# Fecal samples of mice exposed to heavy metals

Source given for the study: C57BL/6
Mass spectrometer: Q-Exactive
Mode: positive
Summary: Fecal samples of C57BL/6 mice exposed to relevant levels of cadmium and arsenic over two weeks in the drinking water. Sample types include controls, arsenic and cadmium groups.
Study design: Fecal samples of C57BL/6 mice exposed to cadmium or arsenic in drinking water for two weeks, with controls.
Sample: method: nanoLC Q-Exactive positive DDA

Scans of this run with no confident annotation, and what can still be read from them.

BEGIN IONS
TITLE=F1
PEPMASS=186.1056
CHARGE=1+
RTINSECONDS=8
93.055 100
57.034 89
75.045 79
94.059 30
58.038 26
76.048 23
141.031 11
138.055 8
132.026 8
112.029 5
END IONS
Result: The ion is C6H17O6+. The selected precursor is its M+1 isotope peak.

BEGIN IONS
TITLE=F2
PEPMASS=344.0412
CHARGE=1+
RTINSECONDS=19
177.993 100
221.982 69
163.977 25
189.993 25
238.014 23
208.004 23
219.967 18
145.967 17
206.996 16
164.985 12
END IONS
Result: Likely iron adduct ion: FeC10H16N4O6+.

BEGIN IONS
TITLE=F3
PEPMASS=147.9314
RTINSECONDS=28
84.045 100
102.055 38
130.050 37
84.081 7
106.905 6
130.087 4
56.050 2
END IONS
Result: Not annotated.

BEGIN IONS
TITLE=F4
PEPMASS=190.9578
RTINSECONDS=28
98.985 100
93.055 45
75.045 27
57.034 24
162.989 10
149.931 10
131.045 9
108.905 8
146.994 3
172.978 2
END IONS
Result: Unknown.

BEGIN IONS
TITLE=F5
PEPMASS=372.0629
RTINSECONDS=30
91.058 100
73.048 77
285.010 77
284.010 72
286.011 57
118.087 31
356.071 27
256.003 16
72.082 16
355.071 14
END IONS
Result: Likely iron adduct ion: FeC12H25O7Cl+.

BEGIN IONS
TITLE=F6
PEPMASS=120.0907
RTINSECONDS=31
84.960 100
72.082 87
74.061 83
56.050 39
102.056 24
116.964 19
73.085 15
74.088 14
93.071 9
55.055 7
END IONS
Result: Low-mass fragments fit 74.061 C3H8NO+, 72.082 C4H10N+, 55.055 C4H7+.

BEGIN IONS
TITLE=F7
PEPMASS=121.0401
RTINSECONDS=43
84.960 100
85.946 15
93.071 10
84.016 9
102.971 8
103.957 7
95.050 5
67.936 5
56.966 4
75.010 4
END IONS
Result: Ion formula probably C6H5N2O+. This ion alone may not settle the call. Some main peaks are unassigned, so the spectrum may be mixed.

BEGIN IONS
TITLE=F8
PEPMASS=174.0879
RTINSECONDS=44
114.056 100 C5H8NO2+ loss of CH4N2O
70.066 38 C4H8N+
174.088 29 C6H12N3O3+ (precursor)
155.975 26
132.959 18
111.985 15
150.970 11
60.057 10
116.071 8 C5H10NO2+ loss of CH2N2O
71.050 6 C4H7O+
END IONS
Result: Ion formula probably C6H12N3O3+.
Structure candidates for C6H11N3O3 [M+H]+, most likely first: 2-oxoarginine, N=C(N)NCCCC(=O)C(=O)O, p=0.26 | none of these, p=0.74
